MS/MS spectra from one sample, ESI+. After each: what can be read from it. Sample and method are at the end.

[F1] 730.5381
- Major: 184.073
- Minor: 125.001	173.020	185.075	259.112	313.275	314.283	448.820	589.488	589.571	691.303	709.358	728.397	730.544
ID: Ion formula C40H77NO8P+; adduct and structure open. RT = 8.5 min

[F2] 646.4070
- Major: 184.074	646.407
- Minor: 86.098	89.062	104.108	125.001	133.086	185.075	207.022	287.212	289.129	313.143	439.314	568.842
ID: Tentative composition C33H61NO9P+. RT = 9.4 min.
Fragment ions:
  125.001 = C2H6O4P+
  184.074 = C5H15NO4P+
  646.407 = C33H61NO9P+ (precursor)

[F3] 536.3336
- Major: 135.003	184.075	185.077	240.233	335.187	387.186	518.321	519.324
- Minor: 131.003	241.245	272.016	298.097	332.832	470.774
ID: Tentative composition C26H51NO8P+. This scan alone may not settle the call. Much of the strong signal is not assigned to this ion. RT = 6.7 min

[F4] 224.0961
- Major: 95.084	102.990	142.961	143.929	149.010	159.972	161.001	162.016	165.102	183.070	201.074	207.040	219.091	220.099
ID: Not annotated. RT = 6.3 min

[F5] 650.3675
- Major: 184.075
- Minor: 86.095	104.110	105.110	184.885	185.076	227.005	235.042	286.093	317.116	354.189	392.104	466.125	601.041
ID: Tentative composition C31H57NO11P+. RT = 8.5 min.
Fragment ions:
  184.075 = C5H15NO4P+
  286.093 = C12H16NO7+
  317.116 = C14H22O6P+
  354.189 = C25H24NO+

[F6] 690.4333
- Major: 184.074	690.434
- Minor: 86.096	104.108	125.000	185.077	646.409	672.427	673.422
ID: A weak lead: PS 29:2, C35H64NO10P, [M+H]+. RT = 9.1 min.
Fragment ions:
  125.000 = C2H6O4P+
  184.074 = C5H15NO4P+
  690.434 = C35H65NO10P+ (precursor)

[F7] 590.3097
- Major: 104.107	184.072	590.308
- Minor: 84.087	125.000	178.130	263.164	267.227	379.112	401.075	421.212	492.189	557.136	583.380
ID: Not annotated. RT = 6.6 min

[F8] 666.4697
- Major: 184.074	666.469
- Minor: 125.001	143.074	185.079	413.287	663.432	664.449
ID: Tentative composition C34H69NO9P+. RT = 9.9 min.
Fragment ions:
  125.001 = C2H6O4P+
  184.074 = C5H15NO4P+
  666.469 = C34H69NO9P+ (precursor)

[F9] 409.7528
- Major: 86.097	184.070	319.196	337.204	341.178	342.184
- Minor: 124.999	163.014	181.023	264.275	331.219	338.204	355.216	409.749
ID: Low-mass fragments fit 86.097 C5H12N+. Possible markers: 86.097 (leucine or isoleucine immonium). RT = 9.9 min

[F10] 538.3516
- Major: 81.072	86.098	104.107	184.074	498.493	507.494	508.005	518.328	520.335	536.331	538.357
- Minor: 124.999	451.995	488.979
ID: Tentative composition C26H53NO8P+. RT = 7.1 min

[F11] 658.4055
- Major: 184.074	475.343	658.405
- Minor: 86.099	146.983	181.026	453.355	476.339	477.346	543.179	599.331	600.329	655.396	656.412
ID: Tentative composition C32H62NNaO9P+. Likely class: Glycerophospholipids. Another ion of the same compound would help confirm this. RT = 9.4 min.
Fragment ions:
  146.983 = C2H5NaO4P+
  476.339 = C26H47NNaO5+
  600.329 = C28H52NNaO9P+ (loss of C4H10)
  658.405 = C32H62NNaO9P+ (precursor)

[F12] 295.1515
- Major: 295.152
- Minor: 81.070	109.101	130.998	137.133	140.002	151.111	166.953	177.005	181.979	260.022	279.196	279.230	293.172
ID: Low-mass fragments fit 137.133 C10H17+, 109.101 C8H13+, 81.070 C6H9+. RT = 7.0 min

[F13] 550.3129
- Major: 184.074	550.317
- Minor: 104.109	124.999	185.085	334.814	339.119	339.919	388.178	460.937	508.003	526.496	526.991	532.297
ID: Ion formula C26H49NO9P+; adduct and structure open. This scan alone may not settle the call. RT = 6.5 min

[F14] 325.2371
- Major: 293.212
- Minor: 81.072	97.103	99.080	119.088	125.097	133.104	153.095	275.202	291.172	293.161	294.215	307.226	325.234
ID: Likely formula C19H32O4 ([M+H]+, ion C19H33O4+). RT = 9.2 min.
Fragment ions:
  97.103 = C7H13+
  125.097 = C8H13O+
  275.202 = C18H27O2+ (loss of CH6O2)
  293.212 = C18H29O3+ (loss of CH4O)

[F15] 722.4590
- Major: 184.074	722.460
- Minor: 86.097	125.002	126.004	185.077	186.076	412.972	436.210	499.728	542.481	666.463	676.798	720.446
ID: Tentative composition C36H69NO11P+. RT = 8.9 min.
Fragment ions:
  86.097 = C5H12N+
  184.074 = C5H15NO4P+
  436.210 = C19H35NO8P+
  542.481 = C32H64NO5+
  722.460 = C36H69NO11P+ (precursor)

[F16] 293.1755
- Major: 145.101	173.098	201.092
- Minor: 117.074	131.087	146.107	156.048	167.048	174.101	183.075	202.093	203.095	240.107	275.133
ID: Tentative formulas, best first: C17H25O4+, score 0.37. Low-mass fragments fit 145.101 C11H13+, 131.087 C10H11+. RT = 7.8 min

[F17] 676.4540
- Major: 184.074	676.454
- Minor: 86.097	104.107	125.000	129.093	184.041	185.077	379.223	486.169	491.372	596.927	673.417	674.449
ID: Tentative composition C35H67NO9P+. RT = 9.8 min.
Fragment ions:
  86.097 = C5H12N+
  125.000 = C2H6O4P+
  184.074 = C5H15NO4P+
  676.454 = C35H67NO9P+ (precursor)

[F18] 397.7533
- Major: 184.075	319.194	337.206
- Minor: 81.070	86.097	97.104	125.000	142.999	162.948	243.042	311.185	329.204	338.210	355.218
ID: Low-mass fragments fit 86.097 C5H12N+, 81.070 C6H9+. RT = 10.0 min

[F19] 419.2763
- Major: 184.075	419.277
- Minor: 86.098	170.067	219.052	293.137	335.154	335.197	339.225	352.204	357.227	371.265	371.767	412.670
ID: Low-mass fragments fit 86.098 C5H12N+. RT = 9.2 min

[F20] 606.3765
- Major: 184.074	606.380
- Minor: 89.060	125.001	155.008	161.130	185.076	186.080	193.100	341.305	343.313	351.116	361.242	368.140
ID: A weak lead: PC 22:2;O, C30H56NO9P, [M+H]+. RT = 9.1 min.
Fragment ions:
  89.060 = C4H9O2+
  184.074 = C5H15NO4P+
  606.380 = C30H57NO9P+ (precursor)

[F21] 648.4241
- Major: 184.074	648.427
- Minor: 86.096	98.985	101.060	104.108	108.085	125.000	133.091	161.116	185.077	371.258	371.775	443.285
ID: Tentative composition C33H63NO9P+. RT = 9.9 min.
Fragment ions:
  125.000 = C2H6O4P+
  184.074 = C5H15NO4P+
  648.427 = C33H63NO9P+ (precursor)

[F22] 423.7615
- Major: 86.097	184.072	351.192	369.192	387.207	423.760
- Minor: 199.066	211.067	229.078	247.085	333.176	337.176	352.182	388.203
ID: Low-mass fragments fit 86.097 C5H12N+. RT = 9.7 min

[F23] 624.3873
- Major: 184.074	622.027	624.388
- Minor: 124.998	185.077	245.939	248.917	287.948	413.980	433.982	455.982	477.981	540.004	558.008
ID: Tentative composition C30H59NO10P+. RT = 9.4 min

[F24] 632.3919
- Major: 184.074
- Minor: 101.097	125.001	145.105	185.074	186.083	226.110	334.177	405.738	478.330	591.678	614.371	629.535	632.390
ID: A weak lead: PC 24:3;O, C32H58NO9P, [M+H]+. RT = 9.8 min.
Fragment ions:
  125.001 = C2H6O4P+
  184.074 = C5H15NO4P+
  632.390 = C32H59NO9P+ (precursor)

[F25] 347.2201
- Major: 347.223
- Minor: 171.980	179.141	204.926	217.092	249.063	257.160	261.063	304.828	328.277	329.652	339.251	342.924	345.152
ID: Ion formula C19H32NaO4+; adduct and structure open. Another ion of the same compound would help confirm this. RT = 9.3 min

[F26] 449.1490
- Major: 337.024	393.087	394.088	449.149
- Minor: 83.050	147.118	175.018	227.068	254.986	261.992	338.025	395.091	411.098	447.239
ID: [M+H]+ of C19H30O8P2; best candidate, uncertain: CC(C)(C)c1ccc(OP2(=O)OCC3(COP(=O)(O)OC3)CO2)c(C(C)(C)C)c1. RT = 6.7 min.
Fragment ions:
  83.050 = C5H7O+
  337.024 = C11H15O8P2+
  393.087 = C15H23O8P2+ (loss of C4H8)
  449.149 = C19H31O8P2+ (precursor)
Chance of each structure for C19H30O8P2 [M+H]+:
  52% CC(C)(C)c1ccc(OP2(=O)OCC3(COP(=O)(O)OC3)CO2)c(C(C)(C)C)c1
  48% something else

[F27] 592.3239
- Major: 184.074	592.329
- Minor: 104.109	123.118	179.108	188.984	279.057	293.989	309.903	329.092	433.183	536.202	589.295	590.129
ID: Likely formula C28H50NO10P ([M+H]+, ion C28H51NO10P+). RT = 6.3 min

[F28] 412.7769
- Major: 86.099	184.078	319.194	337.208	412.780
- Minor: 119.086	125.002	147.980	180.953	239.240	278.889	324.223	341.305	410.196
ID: Low-mass fragments fit 119.086 C9H11+. RT = 8.6 min

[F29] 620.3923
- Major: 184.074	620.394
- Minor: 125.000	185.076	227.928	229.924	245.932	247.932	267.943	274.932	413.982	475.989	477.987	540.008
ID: Ion formula C31H59NO9P+; adduct and structure open. Likely class: Glycerophospholipids. This scan alone may not settle the call. RT = 9.1 min.
Fragment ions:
  125.000 = C2H6O4P+
  184.074 = C5H15NO4P+
  620.394 = C31H59NO9P+ (precursor)

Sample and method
Source: Mus musculus
MS platform: maXis 4G
Sample: extract: methanol; setting: specific-pathogen-free; material: portal vein blood plasma; dose: undiluted
Title: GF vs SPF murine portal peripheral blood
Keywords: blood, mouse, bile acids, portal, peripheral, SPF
